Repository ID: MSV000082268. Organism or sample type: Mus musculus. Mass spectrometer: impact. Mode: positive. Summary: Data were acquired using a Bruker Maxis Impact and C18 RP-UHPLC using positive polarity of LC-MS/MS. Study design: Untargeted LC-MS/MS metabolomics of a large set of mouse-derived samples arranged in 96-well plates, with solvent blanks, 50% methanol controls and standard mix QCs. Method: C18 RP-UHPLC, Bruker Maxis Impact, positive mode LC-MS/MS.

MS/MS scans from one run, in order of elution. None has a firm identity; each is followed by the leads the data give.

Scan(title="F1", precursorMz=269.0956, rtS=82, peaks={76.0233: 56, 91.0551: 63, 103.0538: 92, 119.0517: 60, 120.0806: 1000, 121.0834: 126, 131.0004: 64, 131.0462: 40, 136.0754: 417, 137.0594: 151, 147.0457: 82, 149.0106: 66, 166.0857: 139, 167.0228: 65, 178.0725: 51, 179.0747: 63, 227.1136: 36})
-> Ranked ion formulas (unconfirmed): C12H17N2O3S+ 0.15. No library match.

Scan(title="F2", precursorMz=292.1295, rtS=95, peaks={115.0503: 31, 118.0648: (81, "C8H8N+"), 130.0649: (73, "C9H8N+"), 132.0816: (118, "C9H10N+"), 136.0757: 35, 142.0627: 38, 143.0711: 29, 144.0802: (189, "C10H10N+"), 146.0597: (582, "C9H8NO+"), 147.0628: 54, 158.0870: 23, 159.0922: (190, "C10H11N2+"), 170.0608: (79, "C11H8NO+"), 171.0615: 25, 183.0930: 29, 188.0705: (1000, "C11H10NO2+"), 189.0726: 113, 205.0975: 37})
-> [M+H]+ of C14H17N3O4; a weak lead is NC(CO)C(=O)NC(Cc1c[nH]c2ccccc12)C(=O)O or something close to it. Class: Carboxylic acids and derivatives. Estimated probability 0.68.
Chance of each structure for C14H17N3O4 [M+H]+: NC(CO)C(=O)NC(Cc1c[nH]c2ccccc12)C(=O)O: 0.68 | not listed: 0.32

Scan(title="F3", precursorMz=319.1404, rtS=100, peaks={86.0973: (104, "C5H12N+"), 130.0641: (574, "C9H8N+"), 144.0801: (203, "C10H10N+"), 146.0601: (590, "C9H8NO+"), 154.0636: (77, "C11H8N+"), 159.0690: 81, 159.0927: (250, "C10H11N2+"), 169.0754: (179, "C11H9N2+"), 170.0599: (179, "C11H8NO+"), 171.0923: (138, "C11H11N2+"), 182.0585: (108, "C12H8NO+"), 188.0708: (1000, "C11H10NO2+"), 189.0746: 83, 215.0798: (114, "C12H11N2O2+"), 239.0837: 95, 243.0770: (142, "C13H11N2O3+ (loss of C2H8N2O)"), 260.1017: (101, "C13H14N3O3+ (loss of C2H5NO)"), 285.0874: 86})
-> Likely Asn-Trp, NC(=O)CC(N)C(=O)NC(Cc1c[nH]c2ccccc12)C(=O)O or a close isomer (C15H18N4O4, [M+H]+). Class: Carboxylic acids and derivatives. Estimated probability 0.73.
Chance of each structure for C15H18N4O4 [M+H]+: Asn-Trp, NC(=O)CC(N)C(=O)NC(Cc1c[nH]c2ccccc12)C(=O)O: 0.73 | not listed: 0.27

Scan(title="F4", precursorMz=276.1348, rtS=106, peaks={118.0645: (88, "C8H8N+"), 130.0653: (44, "C9H8N+"), 132.0818: (73, "C9H10N+"), 142.0627: 31, 143.0726: 26, 144.0801: (199, "C10H10N+"), 145.0814: 31, 146.0594: (645, "C9H8NO+"), 147.0619: 45, 158.0855: 33, 159.0914: (117, "C10H11N2+"), 170.0598: (79, "C11H8NO+"), 185.1043: 20, 188.0707: (1000, "C11H10NO2+ (loss of C3H8N2O)"), 189.0728: 75, 205.0980: 32})
-> Likely Alanyl-tryptophan, CC(N)C(=O)NC(Cc1c[nH]c2ccccc12)C(=O)O or a close isomer (C14H17N3O3, [M+H]+). Class: Carboxylic acids and derivatives. Estimated probability 0.71.
Chance of each structure for C14H17N3O3 [M+H]+: Alanyl-tryptophan, CC(N)C(=O)NC(Cc1c[nH]c2ccccc12)C(=O)O: 0.71 | not listed: 0.29

Scan(title="F5", precursorMz=320.1251, rtS=116, peaks={118.0658: (59, "C8H8N+"), 130.0645: (229, "C9H8N+"), 132.0796: (103, "C9H10N+"), 143.0442: (80, "C5H7N2O3+"), 144.0810: (157, "C10H10N+"), 146.0592: (671, "C9H8NO+"), 147.0660: (46, "C6H11O4+"), 158.0825: 82, 159.0926: (204, "C10H11N2+"), 169.0736: (98, "C11H9N2+"), 170.0588: (125, "C11H8NO+"), 171.0912: (48, "C11H11N2+"), 188.0704: (1000, "C11H10NO2+"), 189.0739: 90, 205.0966: (50, "C11H13N2O2+"), 243.0727: (53, "C13H11N2O3+ (loss of C2H7NO2)"), 274.1167: (47, "C14H16N3O3+ (loss of CH2O2)"), 285.0865: (43, "C15H13N2O4+ (loss of H2O + NH3)")})
-> [M+H]+ of C15H17N3O5; a weak lead is aspartyltryptophan, NC(CC(=O)O)C(=O)NC(Cc1c[nH]c2ccccc12)C(=O)O or something close to it. Class: Carboxylic acids and derivatives. Estimated probability 0.62.
Chance of each structure for C15H17N3O5 [M+H]+: aspartyltryptophan, NC(CC(=O)O)C(=O)NC(Cc1c[nH]c2ccccc12)C(=O)O: 0.62 | NC(CC(=O)NC(Cc1c[nH]c2ccccc12)C(=O)O)C(=O)O: 0.04 | not listed: 0.34

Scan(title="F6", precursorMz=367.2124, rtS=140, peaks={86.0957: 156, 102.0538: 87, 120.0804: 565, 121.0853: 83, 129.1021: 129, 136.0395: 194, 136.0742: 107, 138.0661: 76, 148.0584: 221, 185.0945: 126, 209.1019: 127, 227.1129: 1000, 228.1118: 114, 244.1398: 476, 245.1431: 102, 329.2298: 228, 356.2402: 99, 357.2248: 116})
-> Fragments with one fitting formula: 102.0538 C4H8NO2+, 86.0957 C5H12N+. Often a marker: 86.0957 (leucine or isoleucine immonium); isomers are possible. Formula: undetermined. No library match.

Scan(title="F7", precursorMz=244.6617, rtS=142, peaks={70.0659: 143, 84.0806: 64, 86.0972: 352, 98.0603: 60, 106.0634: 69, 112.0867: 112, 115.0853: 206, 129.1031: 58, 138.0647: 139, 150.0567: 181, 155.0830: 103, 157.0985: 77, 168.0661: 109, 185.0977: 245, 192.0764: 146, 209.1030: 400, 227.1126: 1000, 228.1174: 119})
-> Formula: undetermined. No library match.

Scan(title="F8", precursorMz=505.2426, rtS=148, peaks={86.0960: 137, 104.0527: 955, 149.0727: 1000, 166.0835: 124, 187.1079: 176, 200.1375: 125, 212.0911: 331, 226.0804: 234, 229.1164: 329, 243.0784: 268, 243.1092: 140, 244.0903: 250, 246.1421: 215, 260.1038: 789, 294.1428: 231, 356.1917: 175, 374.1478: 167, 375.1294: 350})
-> Fragments with one fitting formula: 86.0960 C5H12N+. Ranked ion formulas (unconfirmed): C25H37N4O5S+ 0.09. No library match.

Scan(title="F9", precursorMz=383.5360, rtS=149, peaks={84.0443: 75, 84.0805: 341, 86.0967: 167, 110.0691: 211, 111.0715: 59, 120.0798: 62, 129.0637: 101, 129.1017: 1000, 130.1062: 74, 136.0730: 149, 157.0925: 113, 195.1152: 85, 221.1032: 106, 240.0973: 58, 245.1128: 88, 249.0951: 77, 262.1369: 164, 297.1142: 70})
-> Fragments with one fitting formula: 86.0967 C5H12N+, 84.0805 C5H10N+. Often a marker: 86.0967 (leucine or isoleucine immonium), 84.0805 (lysine or pipecolate immonium); isomers are possible. Formula: undetermined. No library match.

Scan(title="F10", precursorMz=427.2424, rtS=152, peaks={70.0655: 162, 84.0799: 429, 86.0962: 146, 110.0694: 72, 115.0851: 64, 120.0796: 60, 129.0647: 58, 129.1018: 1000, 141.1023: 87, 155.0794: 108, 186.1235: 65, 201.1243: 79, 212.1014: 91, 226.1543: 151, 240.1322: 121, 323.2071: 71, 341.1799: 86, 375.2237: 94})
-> Fragments with one fitting formula: 115.0851 C5H11N2O+, 86.0962 C5H12N+, 84.0799 C5H10N+, 70.0655 C4H8N+. Often a marker: 84.0799 (lysine or pipecolate immonium), 70.0655 (proline immonium); isomers are possible. Ranked ion formulas (unconfirmed): C21H35N2O7+ 0.12. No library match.

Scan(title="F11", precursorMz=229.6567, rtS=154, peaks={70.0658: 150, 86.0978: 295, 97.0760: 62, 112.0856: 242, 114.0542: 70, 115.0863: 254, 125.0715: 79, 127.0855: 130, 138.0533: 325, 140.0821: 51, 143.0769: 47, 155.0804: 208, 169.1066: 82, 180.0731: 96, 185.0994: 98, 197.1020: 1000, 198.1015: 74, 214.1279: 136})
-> Formula: undetermined. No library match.

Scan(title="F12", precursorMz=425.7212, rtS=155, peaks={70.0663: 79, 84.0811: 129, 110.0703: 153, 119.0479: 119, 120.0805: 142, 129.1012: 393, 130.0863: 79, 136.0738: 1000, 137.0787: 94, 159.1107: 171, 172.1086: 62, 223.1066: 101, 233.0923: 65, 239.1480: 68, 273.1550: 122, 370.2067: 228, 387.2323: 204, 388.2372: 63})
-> Fragments with one fitting formula: 84.0811 C5H10N+, 70.0663 C4H8N+. Formula: undetermined. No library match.

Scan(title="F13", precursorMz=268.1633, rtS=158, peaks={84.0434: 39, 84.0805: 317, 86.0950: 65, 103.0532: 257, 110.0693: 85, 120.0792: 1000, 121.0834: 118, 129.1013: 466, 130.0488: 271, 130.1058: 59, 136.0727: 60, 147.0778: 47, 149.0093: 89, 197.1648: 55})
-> Ranked ion formulas (unconfirmed): C13H22N3O3+ 0.57. The first would be C13H21N3O3 as [M+H]+. Assuming C13H22N3O3+: fragment formulas: 197.1648 C11H21N2O+, 136.0727 C3H10N3O3+, 130.0488 C5H8NO3+, 110.0693 C5H8N3+, 103.0532 C8H7+, 86.0950 C5H12N+, 84.0805 C5H10N+. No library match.

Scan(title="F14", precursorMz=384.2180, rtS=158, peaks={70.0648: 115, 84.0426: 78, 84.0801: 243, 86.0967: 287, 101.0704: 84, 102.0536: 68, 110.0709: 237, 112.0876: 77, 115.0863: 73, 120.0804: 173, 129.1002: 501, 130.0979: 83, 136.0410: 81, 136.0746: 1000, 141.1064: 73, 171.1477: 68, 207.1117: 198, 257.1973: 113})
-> Fragments with one fitting formula: 115.0863 C5H11N2O+, 102.0536 C4H8NO2+, 101.0704 C4H9N2O+, 86.0967 C5H12N+, 84.0801 C5H10N+, 70.0648 C4H8N+. Often a marker: 86.0967 (leucine or isoleucine immonium), 84.0801 (lysine or pipecolate immonium); isomers are possible. Formula: undetermined. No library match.

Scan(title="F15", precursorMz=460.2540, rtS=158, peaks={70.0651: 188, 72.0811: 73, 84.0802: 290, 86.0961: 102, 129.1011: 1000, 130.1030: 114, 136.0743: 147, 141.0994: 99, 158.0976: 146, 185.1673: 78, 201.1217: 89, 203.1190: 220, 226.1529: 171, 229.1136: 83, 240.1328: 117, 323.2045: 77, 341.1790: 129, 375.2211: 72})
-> Fragments with one fitting formula: 86.0961 C5H12N+, 84.0802 C5H10N+, 72.0811 C4H10N+, 70.0651 C4H8N+. Often a marker: 84.0802 (lysine or pipecolate immonium), 70.0651 (proline immonium); isomers are possible. Formula: undetermined. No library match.

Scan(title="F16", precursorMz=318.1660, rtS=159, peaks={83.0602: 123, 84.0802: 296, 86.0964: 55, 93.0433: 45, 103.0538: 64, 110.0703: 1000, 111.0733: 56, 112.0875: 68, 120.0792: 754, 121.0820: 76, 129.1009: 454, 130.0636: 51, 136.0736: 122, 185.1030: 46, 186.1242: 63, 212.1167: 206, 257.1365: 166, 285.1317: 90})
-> Fragments with one fitting formula: 86.0964 C5H12N+, 84.0802 C5H10N+. Often a marker: 84.0802 (lysine or pipecolate immonium); isomers are possible. Formula: undetermined. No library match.

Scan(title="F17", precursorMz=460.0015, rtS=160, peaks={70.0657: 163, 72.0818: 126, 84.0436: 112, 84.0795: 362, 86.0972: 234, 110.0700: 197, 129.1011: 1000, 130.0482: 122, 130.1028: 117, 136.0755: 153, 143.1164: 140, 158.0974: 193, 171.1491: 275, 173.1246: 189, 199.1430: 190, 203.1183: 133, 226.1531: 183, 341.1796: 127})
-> Fragments with one fitting formula: 86.0972 C5H12N+, 84.0795 C5H10N+, 72.0818 C4H10N+, 70.0657 C4H8N+. Often a marker: 86.0972 (leucine or isoleucine immonium), 84.0795 (lysine or pipecolate immonium), 70.0657 (proline immonium); isomers are possible. Ranked ion formulas (unconfirmed): C15H21BrClKN3O4+ 0.31. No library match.

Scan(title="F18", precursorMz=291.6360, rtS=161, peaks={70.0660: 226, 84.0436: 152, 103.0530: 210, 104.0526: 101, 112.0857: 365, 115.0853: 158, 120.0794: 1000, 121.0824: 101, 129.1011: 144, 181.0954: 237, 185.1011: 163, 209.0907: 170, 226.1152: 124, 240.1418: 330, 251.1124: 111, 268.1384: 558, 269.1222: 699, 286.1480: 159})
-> Fragments with one fitting formula: 70.0660 C4H8N+. Often a marker: 70.0660 (proline immonium); isomers are possible. Formula: undetermined. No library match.

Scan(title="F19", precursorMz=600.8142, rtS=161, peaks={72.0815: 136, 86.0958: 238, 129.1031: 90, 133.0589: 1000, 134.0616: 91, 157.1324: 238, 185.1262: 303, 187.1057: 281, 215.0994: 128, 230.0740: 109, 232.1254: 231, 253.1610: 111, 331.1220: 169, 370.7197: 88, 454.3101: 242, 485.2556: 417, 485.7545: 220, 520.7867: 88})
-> Fragments with one fitting formula: 86.0958 C5H12N+, 72.0815 C4H10N+. Often a marker: 86.0958 (leucine or isoleucine immonium); isomers are possible. Formula: undetermined. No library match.

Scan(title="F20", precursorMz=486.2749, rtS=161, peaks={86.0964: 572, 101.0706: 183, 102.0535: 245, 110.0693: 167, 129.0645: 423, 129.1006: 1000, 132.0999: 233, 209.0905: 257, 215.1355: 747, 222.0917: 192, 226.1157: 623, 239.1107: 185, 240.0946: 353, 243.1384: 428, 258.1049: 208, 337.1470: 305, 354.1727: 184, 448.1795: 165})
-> Fragments with one fitting formula: 102.0535 C4H8NO2+, 101.0706 C4H9N2O+, 86.0964 C5H12N+. Often a marker: 86.0964 (leucine or isoleucine immonium); isomers are possible. Formula: undetermined. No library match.

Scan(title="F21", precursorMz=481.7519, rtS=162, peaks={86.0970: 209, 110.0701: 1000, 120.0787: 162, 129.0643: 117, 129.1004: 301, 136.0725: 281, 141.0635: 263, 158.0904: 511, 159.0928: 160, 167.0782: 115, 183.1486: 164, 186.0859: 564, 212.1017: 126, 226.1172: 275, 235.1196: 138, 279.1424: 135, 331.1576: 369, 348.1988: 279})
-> Fragments with one fitting formula: 86.0970 C5H12N+. Often a marker: 86.0970 (leucine or isoleucine immonium); isomers are possible. Formula: undetermined. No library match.

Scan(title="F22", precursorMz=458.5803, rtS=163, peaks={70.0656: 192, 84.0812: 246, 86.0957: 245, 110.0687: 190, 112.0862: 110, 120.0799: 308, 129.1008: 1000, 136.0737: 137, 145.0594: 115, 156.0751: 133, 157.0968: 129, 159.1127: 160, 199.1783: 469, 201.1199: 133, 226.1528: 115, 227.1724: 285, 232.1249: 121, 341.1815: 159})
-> Fragments with one fitting formula: 86.0957 C5H12N+, 84.0812 C5H10N+, 70.0656 C4H8N+. Often a marker: 86.0957 (leucine or isoleucine immonium), 84.0812 (lysine or pipecolate immonium), 70.0656 (proline immonium); isomers are possible. Formula: undetermined. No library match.

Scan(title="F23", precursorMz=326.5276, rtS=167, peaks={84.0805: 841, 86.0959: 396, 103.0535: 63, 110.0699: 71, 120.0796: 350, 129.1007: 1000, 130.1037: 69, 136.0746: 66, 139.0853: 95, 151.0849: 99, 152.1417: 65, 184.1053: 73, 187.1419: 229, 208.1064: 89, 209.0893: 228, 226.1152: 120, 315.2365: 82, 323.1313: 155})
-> Fragments with one fitting formula: 86.0959 C5H12N+, 84.0805 C5H10N+. Often a marker: 86.0959 (leucine or isoleucine immonium), 84.0805 (lysine or pipecolate immonium); isomers are possible. Formula: undetermined. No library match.

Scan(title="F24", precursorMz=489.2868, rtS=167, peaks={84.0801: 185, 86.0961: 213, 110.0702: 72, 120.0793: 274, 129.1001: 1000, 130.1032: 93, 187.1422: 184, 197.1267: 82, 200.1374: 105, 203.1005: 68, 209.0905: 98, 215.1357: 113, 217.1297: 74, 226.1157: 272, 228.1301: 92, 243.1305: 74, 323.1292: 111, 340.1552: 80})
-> Fragments with one fitting formula: 86.0961 C5H12N+, 84.0801 C5H10N+. Often a marker: 86.0961 (leucine or isoleucine immonium), 84.0801 (lysine or pipecolate immonium); isomers are possible. Formula: undetermined. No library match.

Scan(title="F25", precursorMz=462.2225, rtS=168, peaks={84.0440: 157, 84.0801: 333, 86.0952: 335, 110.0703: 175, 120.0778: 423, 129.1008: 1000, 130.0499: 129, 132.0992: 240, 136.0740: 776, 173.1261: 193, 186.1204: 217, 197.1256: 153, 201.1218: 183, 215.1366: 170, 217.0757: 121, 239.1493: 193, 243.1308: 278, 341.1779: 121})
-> Fragments with one fitting formula: 86.0952 C5H12N+, 84.0801 C5H10N+. Often a marker: 86.0952 (leucine or isoleucine immonium), 84.0801 (lysine or pipecolate immonium); isomers are possible. Formula: undetermined. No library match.
